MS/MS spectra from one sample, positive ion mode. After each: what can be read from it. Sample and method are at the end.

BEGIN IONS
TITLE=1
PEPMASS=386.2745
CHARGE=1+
69.0699 68 C5H9+
73.0647 44 C4H9O+
87.0440 26
87.0804 256 C5H11O+
89.0596 999 C4H9O2+
90.0629 24
107.0702 14
117.0909 39
131.1065 338 C7H15O2+
132.1099 15
133.0857 463
134.0890 17
175.1327 159 C9H19O3+
177.1119 156
221.1381 27
281.1956 16
283.1745 14
325.2217 16
327.2007 41 C14H31O8+ (loss of C3H9N)
369.2477 309 C17H37O8+ (loss of NH3)
370.2514 38
386.2741 22 precursor
END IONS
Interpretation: Tentatively CCCOCCOCCOCCOCCOCCOCCOCCO (C17H36O8, [M+NH4]+). Class: Organooxygen compounds. RT = 3.6 min.
Candidates for C17H36O8 [M+NH4]+, with the chance of each: CCCOCCOCCOCCOCCOCCOCCOCCO 63%; CC(C)OCCOCCOCCOCCOCCOCCOCCO 6%; none of these 31%

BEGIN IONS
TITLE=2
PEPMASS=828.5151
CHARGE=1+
73.0283 13
73.0647 29
87.0440 216 C4H7O2+
89.0595 999 C4H9O2+ from *CCOCCO
90.0628 22
107.0702 23
113.0594 13
117.0907 26
130.0862 16
131.0701 54 C6H11O3+
133.0857 592
134.0890 17
175.0962 38
177.1119 179
219.1223 14
221.1382 34
283.1747 14
811.4883 19
828.5145 12 precursor
END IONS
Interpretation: [M+NH4]+ of C36H74O19, probably OCCOCCOCCOCCOCCOCCOCCOCCOCCOCCOCCOCCOCCOCCOCCOCCOCCOCCO. Class: Organooxygen compounds. RT = 3.6 min.
Candidates for C36H74O19 [M+NH4]+, with the chance of each: OCCOCCOCCOCCOCCOCCOCCOCCOCCOCCOCCOCCOCCOCCOCCOCCOCCOCCO 70%; none of these 30%

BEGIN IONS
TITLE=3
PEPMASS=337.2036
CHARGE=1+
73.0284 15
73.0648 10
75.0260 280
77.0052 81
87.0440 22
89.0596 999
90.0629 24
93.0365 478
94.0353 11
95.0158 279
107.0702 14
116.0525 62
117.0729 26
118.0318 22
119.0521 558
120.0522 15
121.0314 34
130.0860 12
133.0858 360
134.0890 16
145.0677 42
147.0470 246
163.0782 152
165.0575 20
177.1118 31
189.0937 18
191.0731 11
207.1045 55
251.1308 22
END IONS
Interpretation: By mass alone: 89.0596 C4H9O2+. Possible markers: 89.0596 (polyethylene glycol unit). Ranked ion formulas (unconfirmed): C16H33O5S+ 0.23. RT = 3.7 min

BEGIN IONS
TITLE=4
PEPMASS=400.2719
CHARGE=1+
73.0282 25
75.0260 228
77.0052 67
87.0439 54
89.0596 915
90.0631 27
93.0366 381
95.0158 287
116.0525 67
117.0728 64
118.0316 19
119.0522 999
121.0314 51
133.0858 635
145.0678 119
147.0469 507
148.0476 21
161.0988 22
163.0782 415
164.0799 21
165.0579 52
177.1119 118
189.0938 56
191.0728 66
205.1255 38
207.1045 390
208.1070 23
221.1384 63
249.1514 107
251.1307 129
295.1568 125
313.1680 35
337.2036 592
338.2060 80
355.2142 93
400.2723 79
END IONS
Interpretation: By mass alone: 89.0596 C4H9O2+, 87.0439 C4H7O2+. Possible markers: 89.0596 (polyethylene glycol unit). RT = 3.7 min

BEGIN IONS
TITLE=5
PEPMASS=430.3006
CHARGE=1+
69.0699 70 C5H9+
73.0647 49 C4H9O+
87.0440 36
87.0804 232 C5H11O+
89.0595 999 C4H9O2+
90.0628 26
107.0701 19
117.0908 43 C6H13O2+
130.0861 13
131.0702 12
131.1065 316 C7H15O2+
132.1098 15
133.0857 426
134.0890 17
175.1326 126 C9H19O3+
177.1118 143
221.1381 23
283.1746 12
325.2214 11
369.2476 12
371.2268 23
413.2738 177 C19H41O9+ (loss of NH3)
414.2773 25
430.3003 27 precursor
END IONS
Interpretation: Tentatively CCCOCCOCCOCCOCCOCCOCCOCCOCCO (C19H40O9, [M+NH4]+). Class: Organooxygen compounds. RT = 3.7 min.
Candidates for C19H40O9 [M+NH4]+, with the chance of each: CCCOCCOCCOCCOCCOCCOCCOCCOCCO 55%; CC(C)OCCOCCOCCOCCOCCOCCOCCOCCO 7%; none of these 38%

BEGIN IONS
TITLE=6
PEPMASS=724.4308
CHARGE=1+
73.0283 999 C3H5O2+
73.0647 26
74.0316 15
87.0439 95 C4H7O2+
89.0595 589 C4H9O2+
90.0628 13
117.0544 34
117.0908 30
131.0701 28
133.0857 358
134.0890 13
161.0806 28
175.0962 22
177.1118 120
205.1068 103 C9H17O5+
221.1379 22
249.1328 20
707.4044 16
724.4315 24 precursor
END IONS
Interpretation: Likely formula C31H62O17 ([M+NH4]+, ion C31H66NO17+). Class: Carboxylic acids and derivatives. RT = 3.7 min.
Candidates for C31H62O17 [M+NH4]+, with the chance of each: O=C(O)CCOCCOCCOCCOCCOCCOCCOCCOCCOCCOCCOCCOCCOCCOCCO 15%; O=COCCOCCOCCOCCOCCOCCOCCOCCOCCOCCOCCOCCOCCOCCOCCO (in silico) 10%; COC(=O)COCCOCCOCCOCCOCCOCCOCCOCCOCCOCCOCCOCCOCCOCCO 8%; none of these 67%

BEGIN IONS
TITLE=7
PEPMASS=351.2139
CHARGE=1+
87.0439 15 C4H7O2+
89.0595 28
93.0365 6
99.0440 8 C5H7O2+
103.0389 38 C4H7O3+
107.0856 5 C8H11+
109.0647 6 C7H9O+
119.0523 11
121.0394 17
133.0858 13
147.0470 5
163.0781 6
167.0680 7 C7H12NaO3+
207.1367 8
235.0940 6 C11H16NaO4+
251.1268 15
293.1716 33 C15H26NaO4+ (loss of C3H6O)
333.2073 53
334.2112 7
351.2140 999 precursor
END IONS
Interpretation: Likely formula C18H32O5 ([M+Na]+, ion C18H32NaO5+). RT = 3.8 min

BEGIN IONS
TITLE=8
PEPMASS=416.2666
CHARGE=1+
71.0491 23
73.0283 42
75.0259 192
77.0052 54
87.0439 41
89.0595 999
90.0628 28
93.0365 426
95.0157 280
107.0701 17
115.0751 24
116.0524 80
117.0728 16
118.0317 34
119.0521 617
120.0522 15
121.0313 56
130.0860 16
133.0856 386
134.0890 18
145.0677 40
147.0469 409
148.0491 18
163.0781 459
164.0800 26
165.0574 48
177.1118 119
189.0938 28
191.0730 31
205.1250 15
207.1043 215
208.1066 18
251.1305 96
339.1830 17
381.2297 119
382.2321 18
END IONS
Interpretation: Losses from the precursor: H2O + NH3 to 381.2297. By mass alone: 89.0595 C4H9O2+. Possible markers: 89.0595 (polyethylene glycol unit). RT = 3.8 min

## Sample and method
Source given for the study: built environment
Mass spectrometer: Q Exactive
Setting: research building
Surface location: building_door_handle
Extract: 50% ethanol
Material: metal surface swab
Method: C18 positive ESI Q Exactive Plus
Dataset: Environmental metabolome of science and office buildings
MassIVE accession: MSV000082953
